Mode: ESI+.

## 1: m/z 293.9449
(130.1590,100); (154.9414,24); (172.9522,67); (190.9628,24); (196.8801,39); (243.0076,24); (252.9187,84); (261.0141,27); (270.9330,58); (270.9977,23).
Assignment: Likely inorganic or metal-containing ion. Estimated probability 0.80. It comes off at 0.4 min.

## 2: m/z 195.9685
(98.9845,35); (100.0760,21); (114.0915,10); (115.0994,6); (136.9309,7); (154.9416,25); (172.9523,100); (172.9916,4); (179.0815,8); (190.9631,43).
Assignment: Likely inorganic or metal-containing ion. Estimated probability 0.80. It comes off at 0.4 min.

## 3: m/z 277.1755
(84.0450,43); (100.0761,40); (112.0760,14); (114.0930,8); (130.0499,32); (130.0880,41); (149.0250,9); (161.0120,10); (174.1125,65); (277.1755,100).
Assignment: Ion C12H25N2O5+, likely [M+H]+ of C12H24N2O5; structure open. This scan alone may not settle the call. Estimated probability 0.86. It comes off at 0.4 min.
Possible structures for C12H24N2O5 [M+H]+ (probability): [O-][N+]1(CCOCC[N+]2([O-])CCOCC2)CCOCC1 (in silico) (13%); 4-[2-(2-morpholin-4-yloxyethoxy)ethoxy]morpholine, C(CON1CCOCC1)OCCON1CCOCC1 (3%); something else (84%)
Assigned peaks: m/z 84.0450 C4H6NO+; m/z 100.0761 C5H10NO+; m/z 112.0760 C6H10NO+; m/z 130.0499 C5H8NO3+; m/z 149.0250 C8H5O3+; m/z 174.1125 C8H16NO3+; m/z 277.1755 C12H25N2O5+ precursor

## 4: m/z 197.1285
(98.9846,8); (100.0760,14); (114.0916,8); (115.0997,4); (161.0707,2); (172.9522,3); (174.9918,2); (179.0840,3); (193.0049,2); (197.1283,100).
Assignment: Tentative composition C10H17N2O2+. Estimated probability 0.69. It comes off at 0.4 min.
Assigned peaks: m/z 100.0760 C5H10NO+ loss of C5H7NO; m/z 114.0916 C6H12NO+ loss of C4H5NO; m/z 197.1283 C10H17N2O2+ precursor

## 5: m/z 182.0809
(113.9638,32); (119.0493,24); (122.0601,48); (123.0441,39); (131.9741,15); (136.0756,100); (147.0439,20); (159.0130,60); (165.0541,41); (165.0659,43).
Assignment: Tentatively Tyrosine, NC(Cc1ccc(O)cc1)C(=O)O (C9H11NO3, [M+H]+). Estimated probability 0.56. It comes off at 0.4 min.
Possible structures for C9H11NO3 [M+H]+ (probability): Tyrosine, NC(Cc1ccc(O)cc1)C(=O)O (56%); o-Tyrosine, NC(Cc1ccccc1O)C(=O)O (5%); something else (39%)
Assigned peaks: m/z 119.0493 C8H7O+ loss of CH5NO2; m/z 122.0601 C7H8NO+ loss of C2H4O2; m/z 123.0441 C7H7O2+ loss of C2H5NO; m/z 136.0756 C8H10NO+ loss of CH2O2; m/z 147.0439 C9H7O2+ loss of H2O + NH3; m/z 165.0541 C9H9O3+ loss of NH3

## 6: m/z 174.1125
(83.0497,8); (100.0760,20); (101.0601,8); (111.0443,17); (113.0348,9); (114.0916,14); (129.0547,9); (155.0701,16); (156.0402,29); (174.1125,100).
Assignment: Ion C8H16NO3+, likely [M+H]+ of C8H15NO3; structure open. Estimated probability 0.90. It comes off at 0.4 min.
Assigned peaks: m/z 83.0497 C5H7O+ loss of C3H9NO2; m/z 100.0760 C5H10NO+ loss of C3H6O2; m/z 101.0601 C5H9O2+ loss of C3H7NO; m/z 111.0443 C6H7O2+ loss of C2H9NO; m/z 114.0916 C6H12NO+ loss of C2H4O2; m/z 129.0547 C6H9O3+ loss of C2H7N; m/z 174.1125 C8H16NO3+ precursor

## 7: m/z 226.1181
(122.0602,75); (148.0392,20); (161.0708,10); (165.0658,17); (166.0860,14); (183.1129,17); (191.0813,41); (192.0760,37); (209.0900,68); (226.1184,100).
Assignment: Losses from the precursor: H2O + NH3 to 191.0813, HNCO to 183.1129. No confident formula. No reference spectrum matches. It comes off at 0.4 min.

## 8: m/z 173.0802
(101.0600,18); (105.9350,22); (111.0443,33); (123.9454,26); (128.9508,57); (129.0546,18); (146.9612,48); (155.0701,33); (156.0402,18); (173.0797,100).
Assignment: The ion is C8H13O4+. This scan alone may not settle the call. It comes off at 0.4 min.

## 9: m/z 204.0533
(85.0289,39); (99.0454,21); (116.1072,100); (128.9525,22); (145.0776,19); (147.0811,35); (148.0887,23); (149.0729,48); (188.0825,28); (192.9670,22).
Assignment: Tentative composition C8H11KN3O+. This ion alone may not settle the call. Much of the strong signal is not assigned to this ion. It comes off at 0.5 min.

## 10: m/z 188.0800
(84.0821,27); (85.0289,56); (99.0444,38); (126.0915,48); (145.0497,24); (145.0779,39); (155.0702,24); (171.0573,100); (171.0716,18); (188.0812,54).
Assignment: Tentative composition C8H11N3NaO+. This ion alone may not settle the call. It comes off at 0.5 min.

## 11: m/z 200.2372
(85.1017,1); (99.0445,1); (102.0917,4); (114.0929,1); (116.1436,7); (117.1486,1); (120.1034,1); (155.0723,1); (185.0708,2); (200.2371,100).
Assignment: The ion is C13H30N+. It comes off at 0.5 min.

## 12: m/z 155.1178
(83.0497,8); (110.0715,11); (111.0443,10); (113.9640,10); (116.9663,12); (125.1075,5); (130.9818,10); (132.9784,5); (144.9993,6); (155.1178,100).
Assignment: Ion C8H15N2O+, likely [M+H]+ of C8H14N2O; structure open. It comes off at 0.5 min.

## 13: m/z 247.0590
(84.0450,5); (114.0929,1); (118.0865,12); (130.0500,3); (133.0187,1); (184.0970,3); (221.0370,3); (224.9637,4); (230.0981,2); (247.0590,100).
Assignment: Tentative composition C9H12KN4O2+. This ion alone may not settle the call. It comes off at 0.5 min.

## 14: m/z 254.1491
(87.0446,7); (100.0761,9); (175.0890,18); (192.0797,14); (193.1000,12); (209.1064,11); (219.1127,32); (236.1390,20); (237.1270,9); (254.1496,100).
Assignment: Losses from the precursor: H2O to 236.1390, H2O + NH3 to 219.1127. Small ions: 87.0446 C4H7O2+. No confident formula. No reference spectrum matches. It comes off at 0.5 min.

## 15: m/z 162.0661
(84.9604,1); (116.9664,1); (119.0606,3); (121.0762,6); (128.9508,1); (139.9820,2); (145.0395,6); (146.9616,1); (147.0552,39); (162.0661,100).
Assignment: The ion is C8H8N3O+. This scan alone may not settle the call. It comes off at 0.5 min.

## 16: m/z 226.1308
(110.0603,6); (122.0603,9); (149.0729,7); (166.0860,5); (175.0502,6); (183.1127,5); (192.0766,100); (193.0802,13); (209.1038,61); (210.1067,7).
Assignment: Tentative composition C9H16N5O2+. Much of the strong signal is not assigned to this ion. It comes off at 0.5 min.

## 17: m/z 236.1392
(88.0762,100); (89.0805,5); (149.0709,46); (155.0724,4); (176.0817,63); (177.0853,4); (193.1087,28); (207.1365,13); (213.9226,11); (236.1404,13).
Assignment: The ion is C12H18N3O2+. This scan alone may not settle the call. Estimated probability 0.96. It comes off at 0.5 min.
Assigned peaks: m/z 88.0762 C4H10NO+; m/z 149.0709 C8H9N2O+ loss of C4H9NO; m/z 176.0817 C9H10N3O+ loss of C3H8O; m/z 236.1404 C12H18N3O2+ precursor

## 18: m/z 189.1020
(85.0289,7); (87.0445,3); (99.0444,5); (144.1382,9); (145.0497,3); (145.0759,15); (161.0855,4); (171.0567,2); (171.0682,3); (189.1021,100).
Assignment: Ion C11H13N2O+, likely [M+H]+ of C11H12N2O; structure open. It comes off at 0.5 min.

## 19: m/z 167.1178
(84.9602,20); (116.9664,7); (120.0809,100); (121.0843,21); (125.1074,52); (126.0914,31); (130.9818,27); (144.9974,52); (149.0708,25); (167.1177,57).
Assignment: Tentative composition C9H15N2O+. Estimated probability 0.64. It comes off at 0.5 min.
Assigned peaks: m/z 120.0809 C8H10N+ loss of CH5NO; m/z 125.1074 C7H13N2+ loss of C2H2O; m/z 126.0914 C7H12NO+ loss of C2H3N; m/z 167.1177 C9H15N2O+ precursor

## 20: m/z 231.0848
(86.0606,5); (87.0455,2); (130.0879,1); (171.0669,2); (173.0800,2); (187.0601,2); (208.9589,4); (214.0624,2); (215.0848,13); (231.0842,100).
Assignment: Tentative composition C9H12N4NaO2+. This scan alone may not settle the call. It comes off at 0.5 min.

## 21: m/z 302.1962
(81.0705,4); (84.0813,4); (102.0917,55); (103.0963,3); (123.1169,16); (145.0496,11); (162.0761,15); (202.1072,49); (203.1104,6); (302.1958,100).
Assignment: Tentatively CC1(C)CC(O)CC(C)(C)N1CCOC(=O)CCC(=O)O (C15H27NO5, [M+H]+). Estimated probability 0.52. It comes off at 0.6 min.
Possible structures for C15H27NO5 [M+H]+ (probability): CC1(C)CC(O)CC(C)(C)N1CCOC(=O)CCC(=O)O (52%); something else (48%)
Assigned peaks: m/z 81.0705 C6H9+; m/z 84.0813 C5H10N+; m/z 102.0917 C5H12NO+; m/z 123.1169 C9H15+; m/z 145.0496 C6H9O4+; m/z 162.0761 C6H12NO4+; m/z 202.1072 C9H16NO4+; m/z 302.1958 C15H28NO5+ precursor

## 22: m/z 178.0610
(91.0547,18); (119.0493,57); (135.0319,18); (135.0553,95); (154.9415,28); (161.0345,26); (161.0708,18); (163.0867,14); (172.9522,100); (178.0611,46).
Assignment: The ion is C8H8N3O2+. It comes off at 0.6 min.

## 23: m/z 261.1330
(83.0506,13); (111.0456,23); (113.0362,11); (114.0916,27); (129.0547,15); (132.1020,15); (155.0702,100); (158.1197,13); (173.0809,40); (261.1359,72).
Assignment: Probably not a sample metabolite as such: magnesium adduct ion, MgC12H19N3O2+. Estimated probability 0.65. It comes off at 0.6 min.

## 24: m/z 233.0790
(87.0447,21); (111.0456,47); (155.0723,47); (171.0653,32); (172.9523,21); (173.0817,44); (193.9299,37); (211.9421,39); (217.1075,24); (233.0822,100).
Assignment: Small ions: 111.0456 C6H7O2+, 87.0447 C4H7O2+. No confident formula. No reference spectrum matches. It comes off at 0.6 min.

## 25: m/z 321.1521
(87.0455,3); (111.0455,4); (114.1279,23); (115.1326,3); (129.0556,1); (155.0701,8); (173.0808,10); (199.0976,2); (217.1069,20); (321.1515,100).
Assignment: Small ions: 114.1279 C7H16N+, 111.0455 C6H7O2+, 87.0455 C4H7O2+. No confident formula. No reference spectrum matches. It comes off at 0.6 min.

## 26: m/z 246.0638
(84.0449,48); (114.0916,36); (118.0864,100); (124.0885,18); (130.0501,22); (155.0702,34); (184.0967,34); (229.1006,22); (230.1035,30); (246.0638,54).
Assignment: Small ions: 130.0501 C5H8NO3+, 118.0864 C5H12NO2+, 84.0449 C4H6NO+. No confident formula. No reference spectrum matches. It comes off at 0.6 min.

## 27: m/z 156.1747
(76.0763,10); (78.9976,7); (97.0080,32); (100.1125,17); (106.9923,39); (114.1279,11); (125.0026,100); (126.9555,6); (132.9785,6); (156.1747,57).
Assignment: The ion is C10H22N+. Much of the strong signal is not assigned to this ion. It comes off at 0.6 min.

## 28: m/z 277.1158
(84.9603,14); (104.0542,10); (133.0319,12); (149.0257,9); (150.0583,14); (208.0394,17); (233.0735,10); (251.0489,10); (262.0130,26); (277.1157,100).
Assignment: Probably not a sample metabolite as such: calcium adduct ion, CaC11H25O3S+. Estimated probability 0.57. It comes off at 0.6 min.

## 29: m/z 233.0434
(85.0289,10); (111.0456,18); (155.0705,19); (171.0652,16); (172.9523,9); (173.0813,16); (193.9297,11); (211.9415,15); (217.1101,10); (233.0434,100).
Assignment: Tentative composition C8H10KN4O2+. This ion alone may not settle the call. It comes off at 0.6 min.

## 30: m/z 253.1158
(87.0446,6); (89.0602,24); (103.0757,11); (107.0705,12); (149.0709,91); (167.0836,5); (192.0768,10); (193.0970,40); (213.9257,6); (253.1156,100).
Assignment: Small ions: 107.0705 C4H11O3+, 89.0602 C4H9O2+, 87.0446 C4H7O2+. No confident formula. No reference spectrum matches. It comes off at 0.7 min.

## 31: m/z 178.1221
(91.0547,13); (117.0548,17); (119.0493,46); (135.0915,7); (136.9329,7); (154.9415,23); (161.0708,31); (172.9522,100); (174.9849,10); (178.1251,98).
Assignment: Losses from the precursor: C3H9N to 119.0493. Small ions: 91.0547 C7H7+. No confident formula. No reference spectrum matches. It comes off at 0.7 min.

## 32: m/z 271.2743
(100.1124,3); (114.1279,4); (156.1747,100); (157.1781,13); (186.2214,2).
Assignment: Ion C16H35N2O+, likely [M+H]+ of C16H34N2O; structure open. Estimated probability 0.86. It comes off at 0.7 min.
Assigned peaks: m/z 114.1279 C7H16N+; m/z 156.1747 C10H22N+

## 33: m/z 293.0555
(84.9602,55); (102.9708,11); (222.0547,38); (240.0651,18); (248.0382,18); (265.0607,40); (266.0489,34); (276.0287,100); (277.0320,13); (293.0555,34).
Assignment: Probably not a sample metabolite as such: iron adduct ion, FeC10H18N2O3Na+. Estimated probability 0.80. It comes off at 0.7 min.

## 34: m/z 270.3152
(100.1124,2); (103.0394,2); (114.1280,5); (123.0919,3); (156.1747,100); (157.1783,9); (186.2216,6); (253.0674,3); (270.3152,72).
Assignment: Tentative composition C18H40N+. Estimated probability 0.60. It comes off at 0.7 min.
Possible structures for C18H40N [M]+ (probability): dihexyl(dipropyl)azanium, CCCCCC[N+](CCC)(CCC)CCCCCC (27%); something else (73%)
Assigned peaks: m/z 114.1280 C7H16N+; m/z 156.1747 C10H22N+; m/z 186.2216 C12H28N+ loss of C6H12; m/z 270.3152 C18H40N+ precursor

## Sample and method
Species: Homo sapiens
Acquired on: Q Exactive
Study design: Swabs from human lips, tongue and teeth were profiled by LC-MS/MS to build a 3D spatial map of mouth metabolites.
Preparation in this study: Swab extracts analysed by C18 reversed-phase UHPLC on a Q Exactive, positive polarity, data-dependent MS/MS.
Method: C18 RP-UHPLC, Q Exactive, positive mode
Material: mouth swab
Study: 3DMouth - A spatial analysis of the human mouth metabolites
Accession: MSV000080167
